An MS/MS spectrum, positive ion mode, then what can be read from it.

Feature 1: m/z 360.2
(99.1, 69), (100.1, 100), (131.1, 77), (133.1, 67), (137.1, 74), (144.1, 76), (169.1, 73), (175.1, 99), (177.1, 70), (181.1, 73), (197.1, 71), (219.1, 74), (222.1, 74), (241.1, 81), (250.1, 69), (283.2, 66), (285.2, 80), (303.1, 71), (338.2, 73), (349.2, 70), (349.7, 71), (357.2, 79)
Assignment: Best ion formula, uncertain: C20H23N3NaO2+. Observed at 3.1 min.

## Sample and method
Organism: Homo sapiens
Acquired on: maXis
Preparation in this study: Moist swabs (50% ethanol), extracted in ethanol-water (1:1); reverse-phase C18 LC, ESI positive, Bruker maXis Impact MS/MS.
Sample: extract: ethanol-water (1:1); material: skin swab; clinical group: healthy; method: electrospray ionization (positive), C18 reverse phase, maXis Impact
Study: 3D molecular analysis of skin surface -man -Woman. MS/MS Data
